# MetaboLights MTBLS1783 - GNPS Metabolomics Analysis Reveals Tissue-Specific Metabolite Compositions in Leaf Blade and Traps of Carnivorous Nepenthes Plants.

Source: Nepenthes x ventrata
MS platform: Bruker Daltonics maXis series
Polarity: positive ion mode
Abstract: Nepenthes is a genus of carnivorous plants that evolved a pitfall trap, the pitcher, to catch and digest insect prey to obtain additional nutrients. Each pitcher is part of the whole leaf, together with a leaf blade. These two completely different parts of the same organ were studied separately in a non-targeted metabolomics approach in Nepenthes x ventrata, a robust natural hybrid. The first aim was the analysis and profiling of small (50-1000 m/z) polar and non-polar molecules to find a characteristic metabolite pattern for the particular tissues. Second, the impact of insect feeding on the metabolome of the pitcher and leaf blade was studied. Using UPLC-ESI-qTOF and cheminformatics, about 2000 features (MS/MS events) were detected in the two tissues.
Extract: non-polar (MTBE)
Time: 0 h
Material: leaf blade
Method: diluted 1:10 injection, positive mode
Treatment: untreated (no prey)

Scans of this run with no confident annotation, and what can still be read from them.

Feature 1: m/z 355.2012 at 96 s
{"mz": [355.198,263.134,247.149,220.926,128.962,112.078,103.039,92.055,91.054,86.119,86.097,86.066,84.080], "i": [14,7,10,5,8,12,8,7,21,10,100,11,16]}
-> Ranked ion formulas (unconfirmed): C21H27N2O3+ (score 0.73, explains 55%). If right, neutral C21H26N2O3, [M+H]+. Assuming C21H27N2O3+: main product ions: 247.149 C19H19+, 103.039 C4H7O3+, 91.054 C7H7+, 86.097 C5H12N+, 84.080 C5H10N+. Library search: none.

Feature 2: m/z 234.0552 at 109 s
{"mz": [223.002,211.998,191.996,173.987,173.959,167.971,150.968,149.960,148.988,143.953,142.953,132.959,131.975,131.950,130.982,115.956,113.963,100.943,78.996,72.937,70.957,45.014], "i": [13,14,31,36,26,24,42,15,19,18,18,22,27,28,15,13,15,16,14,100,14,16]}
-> Formula: undetermined. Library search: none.

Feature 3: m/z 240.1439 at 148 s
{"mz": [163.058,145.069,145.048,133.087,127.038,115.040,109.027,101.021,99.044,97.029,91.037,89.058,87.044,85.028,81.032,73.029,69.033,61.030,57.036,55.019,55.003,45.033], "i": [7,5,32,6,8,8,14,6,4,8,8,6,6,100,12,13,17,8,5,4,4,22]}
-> C9H22NO6+; most likely C9H18O6 as [M+NH4]+. No structure assigned. This scan alone may not settle the call. (p = 0.92).
Peak assignments: m/z 145.048 C6H9O4+ (C3H13NO2 lost) | m/z 133.087 C6H13O3+ | m/z 127.038 C6H7O3+ | m/z 99.044 C5H7O2+ | m/z 97.029 C5H5O2+ | m/z 87.044 C4H7O2+ | m/z 85.028 C4H5O2+ | m/z 73.029 C3H5O2+ | m/z 69.033 C4H5O+ | m/z 45.033 C2H5O+
Ranked candidates for C9H18O6 [M+NH4]+: 2-(hydroxymethyl)-6-propan-2-yloxyoxane-3,4,5-triol, CC(C)OC1OC(CO)C(O)C(O)C1O (0.35) | 2-(hydroxymethyl)-6-propoxyoxane-3,4,5-triol, CCCOC1OC(CO)C(O)C(O)C1O (0.19) | something else (0.46)

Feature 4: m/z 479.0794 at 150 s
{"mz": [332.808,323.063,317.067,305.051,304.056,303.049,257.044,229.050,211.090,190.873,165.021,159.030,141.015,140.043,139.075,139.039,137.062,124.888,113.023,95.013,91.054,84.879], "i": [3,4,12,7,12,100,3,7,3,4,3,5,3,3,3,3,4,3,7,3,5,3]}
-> Likely Quercetin-3-O-glucuronide, O=C(O)C1OC(Oc2c(-c3ccc(O)c(O)c3)oc3cc(O)cc(O)c3c2=O)C(O)C(O)C1O or a close isomer (C21H18O13, [M+H]+). (p = 0.80).
Peak assignments: m/z 317.067 C16H13O7+ | m/z 304.056 C15H12O7+• | m/z 303.049 C15H11O7+ | m/z 229.050 C13H9O4+ | m/z 113.023 C5H5O3+ | m/z 91.054 C7H7+
Ranked candidates for C21H18O13 [M+H]+: Quercetin-3-O-glucuronide, O=C(O)C1OC(Oc2c(-c3ccc(O)c(O)c3)oc3cc(O)cc(O)c3c2=O)C(O)C(O)C1O (0.10) | Quercetin 7-glucuronide, O=C(O)C1OC(Oc2cc(O)c3c(=O)c(O)c(-c4ccc(O)c(O)c4)oc3c2)C(O)C(O)C1O (0.04) | something else (0.86)

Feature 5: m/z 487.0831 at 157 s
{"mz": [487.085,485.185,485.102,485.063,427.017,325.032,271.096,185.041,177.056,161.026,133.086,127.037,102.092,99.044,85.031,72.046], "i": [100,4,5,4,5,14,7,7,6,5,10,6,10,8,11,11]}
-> C21H20NaO12+; most likely C21H20O12 as [M+Na]+. No structure assigned.

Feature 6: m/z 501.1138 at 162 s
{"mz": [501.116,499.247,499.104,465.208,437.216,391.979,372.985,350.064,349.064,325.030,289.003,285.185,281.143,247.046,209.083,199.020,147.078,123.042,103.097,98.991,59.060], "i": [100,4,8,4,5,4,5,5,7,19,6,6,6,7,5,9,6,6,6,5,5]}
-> Fragments with one fitting formula: 103.097 C3H11N4+, 59.060 C2H7N2+. Formula: undetermined. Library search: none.

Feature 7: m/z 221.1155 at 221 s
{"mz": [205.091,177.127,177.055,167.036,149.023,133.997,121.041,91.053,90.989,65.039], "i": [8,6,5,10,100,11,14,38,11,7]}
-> Fragments with one fitting formula: 91.053 C7H7+, 65.039 C5H5+. Commonly read as 91.053 (benzyl or tropylium), though other structures fit. Formula: undetermined. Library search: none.

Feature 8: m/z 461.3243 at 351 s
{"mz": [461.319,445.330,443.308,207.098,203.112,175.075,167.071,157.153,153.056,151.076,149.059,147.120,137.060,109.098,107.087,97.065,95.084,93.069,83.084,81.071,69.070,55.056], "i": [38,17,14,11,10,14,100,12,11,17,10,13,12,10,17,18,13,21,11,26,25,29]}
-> Ion formula probably C28H45O5+. (p = 0.80).
Peak assignments: m/z 175.075 C11H11O2+ | m/z 167.071 C9H11O3+ | m/z 151.076 C9H11O2+ | m/z 149.059 C9H9O2+ | m/z 137.060 C8H9O2+ | m/z 97.065 C6H9O+ | m/z 95.084 C7H11+ | m/z 93.069 C7H9+ | m/z 81.071 C6H9+ | m/z 69.070 C5H9+

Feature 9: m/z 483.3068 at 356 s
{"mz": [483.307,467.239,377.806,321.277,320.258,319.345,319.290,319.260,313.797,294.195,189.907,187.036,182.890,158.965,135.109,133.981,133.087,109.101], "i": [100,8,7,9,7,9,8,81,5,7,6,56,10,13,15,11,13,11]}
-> Ion formula probably C28H44NaO5+. Another ion of the same compound would help confirm this. (p = 0.86).
Peak assignments: m/z 483.307 precursor | m/z 319.260 C19H36NaO2+ | m/z 187.036 C9H8NaO3+ | m/z 109.101 C8H13+

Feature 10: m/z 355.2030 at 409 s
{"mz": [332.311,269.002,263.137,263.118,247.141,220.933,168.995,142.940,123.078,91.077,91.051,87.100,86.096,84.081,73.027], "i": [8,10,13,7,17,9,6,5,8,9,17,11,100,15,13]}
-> Fragments with one fitting formula: 86.096 C5H12N+, 84.081 C5H10N+. Commonly read as 86.096 (leucine or isoleucine immonium), though other structures fit. Formula: undetermined. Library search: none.

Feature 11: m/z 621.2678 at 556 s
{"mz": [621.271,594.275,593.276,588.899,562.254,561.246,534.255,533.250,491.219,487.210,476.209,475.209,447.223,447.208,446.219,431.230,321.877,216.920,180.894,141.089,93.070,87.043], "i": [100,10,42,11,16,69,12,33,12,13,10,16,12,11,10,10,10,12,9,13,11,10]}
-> Precursor loses CO to 593.276, C2H4O2 to 561.246, C6H10O4 to 475.209. Fragments with one fitting formula: 93.070 C7H9+. Formula: undetermined. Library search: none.

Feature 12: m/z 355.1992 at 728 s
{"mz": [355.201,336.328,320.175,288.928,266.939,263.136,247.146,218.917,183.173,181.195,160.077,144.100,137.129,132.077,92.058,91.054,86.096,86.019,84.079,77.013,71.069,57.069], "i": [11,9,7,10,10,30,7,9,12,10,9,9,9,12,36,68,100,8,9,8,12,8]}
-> The ion is C21H27N2O3+. This scan alone may not settle the call. (p = 0.91).
Peak assignments: m/z 355.201 precursor | m/z 160.077 C10H10NO+ | m/z 91.054 C7H7+ | m/z 86.096 C5H12N+ | m/z 77.013 C4HN2+ | m/z 57.069 C4H9+

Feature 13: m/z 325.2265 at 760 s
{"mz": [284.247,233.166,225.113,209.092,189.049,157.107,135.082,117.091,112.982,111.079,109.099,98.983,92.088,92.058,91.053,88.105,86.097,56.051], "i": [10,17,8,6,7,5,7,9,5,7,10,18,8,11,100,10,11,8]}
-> Fragments with one fitting formula: 117.091 C6H13O2+, 86.097 C5H12N+. Formula: undetermined. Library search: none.

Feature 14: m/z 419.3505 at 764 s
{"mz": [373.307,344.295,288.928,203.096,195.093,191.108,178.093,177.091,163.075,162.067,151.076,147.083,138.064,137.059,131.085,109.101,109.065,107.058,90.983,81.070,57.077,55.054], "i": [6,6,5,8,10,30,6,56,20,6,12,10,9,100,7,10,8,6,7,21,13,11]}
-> Fragments with one fitting formula: 151.076 C9H11O2+, 131.085 C10H11+, 109.101 C8H13+, 109.065 C7H9O+, 81.070 C6H9+, 55.054 C4H7+. Formula: undetermined. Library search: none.

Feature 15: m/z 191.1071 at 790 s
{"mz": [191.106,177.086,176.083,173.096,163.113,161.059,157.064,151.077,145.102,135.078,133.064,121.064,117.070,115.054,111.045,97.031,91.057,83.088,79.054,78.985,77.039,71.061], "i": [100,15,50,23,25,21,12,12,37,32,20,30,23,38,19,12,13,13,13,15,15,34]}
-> The ion is C12H15O2+. This scan alone may not settle the call.

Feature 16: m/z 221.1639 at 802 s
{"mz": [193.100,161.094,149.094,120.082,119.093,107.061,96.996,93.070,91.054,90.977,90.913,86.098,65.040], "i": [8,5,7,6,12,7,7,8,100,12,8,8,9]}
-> Ion formula probably C13H21N2O+. This spectrum alone may not be enough to confirm it. (p = 0.82).
Peak assignments: m/z 120.082 C8H10N+ | m/z 107.061 C6H7N2+ | m/z 93.070 C7H9+ | m/z 91.054 C7H7+

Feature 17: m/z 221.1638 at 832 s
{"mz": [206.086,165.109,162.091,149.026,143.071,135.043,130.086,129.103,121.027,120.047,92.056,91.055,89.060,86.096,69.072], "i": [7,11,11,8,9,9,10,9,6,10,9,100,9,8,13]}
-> C13H21N2O+; most likely C13H20N2O as [M+H]+. No structure assigned. This scan alone may not settle the call. (p = 0.79).
Peak assignments: m/z 162.091 C10H12NO+ (C3H9N lost) | m/z 91.055 C7H7+ | m/z 86.096 C5H12N+

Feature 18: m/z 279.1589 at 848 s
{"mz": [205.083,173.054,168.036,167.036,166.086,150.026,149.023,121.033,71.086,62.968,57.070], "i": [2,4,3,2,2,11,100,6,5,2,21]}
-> [M+H]+ of C16H22O4; a weak lead is Diisobutyl phthalate, CC(C)COC(=O)c1ccccc1C(=O)OCC(C)C or something close to it. Likely class: Benzene and substituted derivatives. This scan alone may not settle the call. (p = 0.51).
Peak assignments: m/z 149.023 C8H5O3+ | m/z 71.086 C5H11+ | m/z 57.070 C4H9+
Ranked candidates for C16H22O4 [M+H]+: Diisobutyl phthalate, CC(C)COC(=O)c1ccccc1C(=O)OCC(C)C (0.16) | MEHP, CCCCC(CC)COC(=O)c1ccccc1C(=O)O (0.12) | Octyl hydrogen phthalate, CCCCCCCCOC(=O)c1ccccc1C(=O)O (0.12) | Dibutyl phthalate, CCCCOC(=O)c1ccccc1C(=O)OCCCC (0.07) | something else (0.53)

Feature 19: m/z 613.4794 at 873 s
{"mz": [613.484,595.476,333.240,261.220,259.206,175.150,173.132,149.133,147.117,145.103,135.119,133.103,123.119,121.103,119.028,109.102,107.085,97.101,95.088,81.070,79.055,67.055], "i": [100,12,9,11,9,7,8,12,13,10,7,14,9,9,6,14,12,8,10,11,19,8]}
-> C39H65O5+; most likely C39H64O5 as [M+H]+. No structure assigned.

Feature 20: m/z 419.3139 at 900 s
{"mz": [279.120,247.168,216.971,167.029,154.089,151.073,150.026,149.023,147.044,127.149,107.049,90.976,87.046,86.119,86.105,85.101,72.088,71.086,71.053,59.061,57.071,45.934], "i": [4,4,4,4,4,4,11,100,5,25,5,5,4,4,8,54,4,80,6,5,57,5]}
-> Ranked ion formulas (unconfirmed): C26H43O4+ (score 0.80, explains 53%). If right, neutral C26H42O4, [M+H]+. Assuming C26H43O4+: assigned ions: 149.023 C8H5O3+, 147.044 C9H7O2+, 127.149 C9H19+, 107.049 C7H7O+, 85.101 C6H13+, 71.086 C5H11+, 57.071 C4H9+. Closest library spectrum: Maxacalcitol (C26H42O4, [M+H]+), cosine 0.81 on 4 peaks; too weak to name it.

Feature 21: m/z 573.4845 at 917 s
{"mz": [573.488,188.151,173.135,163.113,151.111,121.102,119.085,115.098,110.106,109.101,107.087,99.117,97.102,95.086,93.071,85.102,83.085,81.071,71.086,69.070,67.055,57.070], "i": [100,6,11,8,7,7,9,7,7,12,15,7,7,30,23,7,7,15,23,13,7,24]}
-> Ion formula probably C37H65O4+. (p = 0.56).
Peak assignments: m/z 573.488 precursor | m/z 151.111 C10H15O+ | m/z 121.102 C9H13+ | m/z 119.085 C9H11+ | m/z 109.101 C8H13+ | m/z 99.117 C7H15+ | m/z 97.102 C7H13+ | m/z 95.086 C7H11+ | m/z 93.071 C7H9+ | m/z 85.102 C6H13+ | m/z 83.085 C6H11+ | m/z 81.071 C6H9+ | m/z 71.086 C5H11+ | m/z 69.070 C5H9+ | m/z 67.055 C5H7+ | m/z 57.070 C4H9+

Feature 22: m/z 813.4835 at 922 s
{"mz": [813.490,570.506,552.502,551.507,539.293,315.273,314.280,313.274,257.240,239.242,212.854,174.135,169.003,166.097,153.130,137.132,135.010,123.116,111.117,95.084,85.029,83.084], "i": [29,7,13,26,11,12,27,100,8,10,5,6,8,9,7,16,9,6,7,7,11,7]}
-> Fragments with one fitting formula: 166.097 C8H12N3O+, 137.132 C10H17+, 123.116 C9H15+, 111.117 C8H15+, 85.029 C4H5O2+. Formula: undetermined. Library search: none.
